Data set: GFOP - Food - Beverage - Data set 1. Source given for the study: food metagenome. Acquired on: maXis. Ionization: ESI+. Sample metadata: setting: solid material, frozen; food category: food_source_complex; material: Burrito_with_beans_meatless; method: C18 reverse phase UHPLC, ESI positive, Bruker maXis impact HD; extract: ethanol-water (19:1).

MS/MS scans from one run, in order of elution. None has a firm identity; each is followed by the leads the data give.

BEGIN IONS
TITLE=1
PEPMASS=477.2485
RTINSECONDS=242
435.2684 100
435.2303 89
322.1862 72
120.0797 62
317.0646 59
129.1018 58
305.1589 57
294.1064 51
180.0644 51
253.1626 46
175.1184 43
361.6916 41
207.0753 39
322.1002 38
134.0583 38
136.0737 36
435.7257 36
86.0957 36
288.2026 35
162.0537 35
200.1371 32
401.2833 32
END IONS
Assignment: Low-mass fragments fit 86.0957 C5H12N+. No confident formula. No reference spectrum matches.

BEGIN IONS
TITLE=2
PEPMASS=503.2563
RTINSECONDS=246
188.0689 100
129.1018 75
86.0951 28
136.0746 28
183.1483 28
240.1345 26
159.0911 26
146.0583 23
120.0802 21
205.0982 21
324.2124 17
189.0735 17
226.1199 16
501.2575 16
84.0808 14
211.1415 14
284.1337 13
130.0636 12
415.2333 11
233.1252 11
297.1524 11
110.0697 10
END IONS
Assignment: Low-mass fragments fit 86.0951 C5H12N+, 84.0808 C5H10N+. No confident formula. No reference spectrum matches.

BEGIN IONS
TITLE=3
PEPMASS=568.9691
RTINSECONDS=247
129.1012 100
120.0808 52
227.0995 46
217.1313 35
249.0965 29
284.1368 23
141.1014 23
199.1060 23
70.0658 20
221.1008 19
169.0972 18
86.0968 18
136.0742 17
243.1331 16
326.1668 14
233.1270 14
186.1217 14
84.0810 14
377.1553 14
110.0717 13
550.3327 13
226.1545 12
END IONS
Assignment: Low-mass fragments fit 86.0968 C5H12N+, 84.0810 C5H10N+, 70.0658 C4H8N+. No confident formula. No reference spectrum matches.

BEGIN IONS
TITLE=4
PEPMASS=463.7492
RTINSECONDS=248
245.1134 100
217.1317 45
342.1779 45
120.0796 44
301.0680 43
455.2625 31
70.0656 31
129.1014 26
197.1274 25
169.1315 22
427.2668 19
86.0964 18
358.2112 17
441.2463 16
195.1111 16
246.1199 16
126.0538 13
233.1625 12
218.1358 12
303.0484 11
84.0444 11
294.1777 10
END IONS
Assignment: Low-mass fragments fit 86.0964 C5H12N+, 70.0656 C4H8N+. No confident formula. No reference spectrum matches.

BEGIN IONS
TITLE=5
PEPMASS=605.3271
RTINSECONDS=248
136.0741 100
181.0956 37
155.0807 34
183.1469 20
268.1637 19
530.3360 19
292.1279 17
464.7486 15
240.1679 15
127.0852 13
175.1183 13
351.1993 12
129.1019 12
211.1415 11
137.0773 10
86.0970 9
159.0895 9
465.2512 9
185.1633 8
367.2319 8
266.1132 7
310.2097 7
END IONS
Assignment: Low-mass fragments fit 86.0970 C5H12N+. No confident formula. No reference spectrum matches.

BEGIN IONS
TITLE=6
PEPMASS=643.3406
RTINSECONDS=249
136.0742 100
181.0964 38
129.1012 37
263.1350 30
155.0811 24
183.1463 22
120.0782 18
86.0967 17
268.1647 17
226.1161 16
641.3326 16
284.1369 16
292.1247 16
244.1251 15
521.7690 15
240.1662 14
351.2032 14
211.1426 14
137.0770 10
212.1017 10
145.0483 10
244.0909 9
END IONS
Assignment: Low-mass fragments fit 86.0967 C5H12N+. No confident formula. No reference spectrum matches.

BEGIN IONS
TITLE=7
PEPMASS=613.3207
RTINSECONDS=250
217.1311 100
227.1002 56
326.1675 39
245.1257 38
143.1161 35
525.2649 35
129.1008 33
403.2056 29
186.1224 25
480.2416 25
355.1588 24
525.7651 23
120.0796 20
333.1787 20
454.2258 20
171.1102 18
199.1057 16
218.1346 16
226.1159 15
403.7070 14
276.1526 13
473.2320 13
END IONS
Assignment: No confident formula. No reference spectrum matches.

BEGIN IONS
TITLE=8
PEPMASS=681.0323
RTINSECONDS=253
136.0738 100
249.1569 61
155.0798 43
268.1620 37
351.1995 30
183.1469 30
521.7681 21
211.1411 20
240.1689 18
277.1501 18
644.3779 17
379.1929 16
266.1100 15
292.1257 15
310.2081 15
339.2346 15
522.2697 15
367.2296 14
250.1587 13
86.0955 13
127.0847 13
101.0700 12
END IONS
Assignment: Low-mass fragments fit 101.0700 C4H9N2O+, 86.0955 C5H12N+. No confident formula. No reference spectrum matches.

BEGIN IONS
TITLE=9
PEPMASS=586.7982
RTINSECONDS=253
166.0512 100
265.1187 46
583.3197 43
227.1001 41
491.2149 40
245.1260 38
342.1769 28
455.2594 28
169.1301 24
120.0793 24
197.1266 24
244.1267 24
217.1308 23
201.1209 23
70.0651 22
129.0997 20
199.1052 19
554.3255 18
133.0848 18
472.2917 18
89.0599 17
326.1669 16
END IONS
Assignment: Low-mass fragments fit 89.0599 C4H9O2+, 70.0651 C4H8N+. No confident formula. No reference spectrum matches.

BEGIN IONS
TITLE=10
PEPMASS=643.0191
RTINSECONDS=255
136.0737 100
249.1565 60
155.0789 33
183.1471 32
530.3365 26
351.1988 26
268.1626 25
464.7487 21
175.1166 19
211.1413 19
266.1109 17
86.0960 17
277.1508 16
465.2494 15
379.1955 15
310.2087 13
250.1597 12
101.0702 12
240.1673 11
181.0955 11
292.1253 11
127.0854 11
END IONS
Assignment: Low-mass fragments fit 101.0702 C4H9N2O+, 86.0960 C5H12N+. No confident formula. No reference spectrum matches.

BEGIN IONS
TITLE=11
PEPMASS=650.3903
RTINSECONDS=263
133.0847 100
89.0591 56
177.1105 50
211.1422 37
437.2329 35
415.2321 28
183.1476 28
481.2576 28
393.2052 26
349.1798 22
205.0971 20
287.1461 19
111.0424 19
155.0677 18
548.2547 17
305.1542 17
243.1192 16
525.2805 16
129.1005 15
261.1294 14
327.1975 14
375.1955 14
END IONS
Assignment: Low-mass fragments fit 89.0591 C4H9O2+. No confident formula. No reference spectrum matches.

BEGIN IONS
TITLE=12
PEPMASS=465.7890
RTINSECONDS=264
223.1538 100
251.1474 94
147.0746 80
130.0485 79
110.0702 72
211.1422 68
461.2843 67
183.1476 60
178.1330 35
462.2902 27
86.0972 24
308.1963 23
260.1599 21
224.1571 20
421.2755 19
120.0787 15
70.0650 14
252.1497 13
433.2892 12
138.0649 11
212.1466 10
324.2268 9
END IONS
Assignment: Low-mass fragments fit 147.0746 C5H11N2O3+, 86.0972 C5H12N+, 70.0650 C4H8N+. No confident formula. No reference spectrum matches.

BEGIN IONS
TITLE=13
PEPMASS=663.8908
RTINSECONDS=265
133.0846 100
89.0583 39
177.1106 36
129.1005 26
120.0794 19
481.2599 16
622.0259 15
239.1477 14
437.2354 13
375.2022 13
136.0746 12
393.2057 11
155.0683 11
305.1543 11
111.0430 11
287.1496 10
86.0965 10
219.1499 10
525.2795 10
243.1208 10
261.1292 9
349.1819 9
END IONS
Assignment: Low-mass fragments fit 89.0583 C4H9O2+, 86.0965 C5H12N+. No confident formula. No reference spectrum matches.

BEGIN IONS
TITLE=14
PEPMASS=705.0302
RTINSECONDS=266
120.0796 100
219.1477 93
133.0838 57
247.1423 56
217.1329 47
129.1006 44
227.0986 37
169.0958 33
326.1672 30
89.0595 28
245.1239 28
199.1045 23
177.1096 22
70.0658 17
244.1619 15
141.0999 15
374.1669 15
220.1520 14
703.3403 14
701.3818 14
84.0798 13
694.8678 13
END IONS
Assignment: Low-mass fragments fit 89.0595 C4H9O2+, 84.0798 C5H10N+, 70.0658 C4H8N+. No confident formula. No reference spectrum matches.

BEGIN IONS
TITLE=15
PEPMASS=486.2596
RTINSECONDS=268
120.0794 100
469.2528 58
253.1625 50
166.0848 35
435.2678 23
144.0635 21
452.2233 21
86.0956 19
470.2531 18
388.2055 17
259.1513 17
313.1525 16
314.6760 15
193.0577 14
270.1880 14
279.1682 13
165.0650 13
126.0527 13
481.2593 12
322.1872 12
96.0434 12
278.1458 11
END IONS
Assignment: Low-mass fragments fit 86.0956 C5H12N+. No confident formula. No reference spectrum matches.

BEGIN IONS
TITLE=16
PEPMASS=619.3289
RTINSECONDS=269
219.1469 100
120.0795 88 C8H10N+
247.1412 62
227.1002 38
326.1678 34
217.1314 33
540.0021 33
351.1985 26
245.1264 22
460.7436 18
220.1498 18
169.0947 15
204.1320 15
496.2614 13 C31H34N3O3+
248.1448 13
450.2675 12
477.9836 12
473.2338 12
558.0123 12
318.1788 11
461.2439 11
199.1059 10
END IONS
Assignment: Tentative composition C33H43N6O6+.

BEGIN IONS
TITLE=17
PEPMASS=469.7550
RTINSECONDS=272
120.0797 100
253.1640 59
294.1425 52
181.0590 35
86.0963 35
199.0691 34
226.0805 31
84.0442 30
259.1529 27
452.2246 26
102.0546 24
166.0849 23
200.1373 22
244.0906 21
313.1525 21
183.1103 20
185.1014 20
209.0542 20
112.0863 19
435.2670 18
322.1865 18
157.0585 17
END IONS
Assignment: Low-mass fragments fit 102.0546 C4H8NO2+, 86.0963 C5H12N+. No confident formula. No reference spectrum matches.

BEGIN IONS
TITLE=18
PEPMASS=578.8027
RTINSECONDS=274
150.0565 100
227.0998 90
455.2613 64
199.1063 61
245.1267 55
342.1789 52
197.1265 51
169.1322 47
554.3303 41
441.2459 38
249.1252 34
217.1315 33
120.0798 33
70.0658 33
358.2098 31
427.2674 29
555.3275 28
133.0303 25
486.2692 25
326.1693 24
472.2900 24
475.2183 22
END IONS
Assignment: Low-mass fragments fit 70.0658 C4H8N+. No confident formula. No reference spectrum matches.

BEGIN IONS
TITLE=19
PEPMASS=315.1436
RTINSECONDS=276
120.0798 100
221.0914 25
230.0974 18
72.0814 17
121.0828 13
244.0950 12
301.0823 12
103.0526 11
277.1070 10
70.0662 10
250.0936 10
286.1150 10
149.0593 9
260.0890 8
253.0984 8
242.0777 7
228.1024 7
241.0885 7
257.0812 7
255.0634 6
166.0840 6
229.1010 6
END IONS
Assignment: Low-mass fragments fit 72.0814 C4H10N+, 70.0662 C4H8N+. Formula candidates: C16H19N4O3+ 0.22. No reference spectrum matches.

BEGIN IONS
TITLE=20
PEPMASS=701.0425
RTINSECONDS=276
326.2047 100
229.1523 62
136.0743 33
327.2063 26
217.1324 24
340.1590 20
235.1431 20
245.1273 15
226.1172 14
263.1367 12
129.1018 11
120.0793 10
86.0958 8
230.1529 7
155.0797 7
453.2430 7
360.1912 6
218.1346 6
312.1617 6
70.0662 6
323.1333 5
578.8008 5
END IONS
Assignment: Low-mass fragments fit 86.0958 C5H12N+, 70.0662 C4H8N+. No confident formula. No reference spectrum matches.

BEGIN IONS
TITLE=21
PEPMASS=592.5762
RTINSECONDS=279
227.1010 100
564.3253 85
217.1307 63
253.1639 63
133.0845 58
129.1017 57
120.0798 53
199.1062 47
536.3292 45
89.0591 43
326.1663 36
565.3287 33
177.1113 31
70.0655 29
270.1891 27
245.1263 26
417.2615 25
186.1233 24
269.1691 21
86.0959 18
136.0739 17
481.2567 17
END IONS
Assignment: Low-mass fragments fit 89.0591 C4H9O2+, 86.0959 C5H12N+, 70.0655 C4H8N+. No confident formula. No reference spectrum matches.

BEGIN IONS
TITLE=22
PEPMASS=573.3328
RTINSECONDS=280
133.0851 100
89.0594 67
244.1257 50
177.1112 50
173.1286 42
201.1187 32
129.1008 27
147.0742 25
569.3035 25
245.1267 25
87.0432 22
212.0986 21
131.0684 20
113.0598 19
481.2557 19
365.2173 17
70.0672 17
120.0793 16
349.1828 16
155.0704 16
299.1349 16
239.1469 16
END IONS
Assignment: Low-mass fragments fit 147.0742 C5H11N2O3+, 89.0594 C4H9O2+, 87.0432 C4H7O2+. No confident formula. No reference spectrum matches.
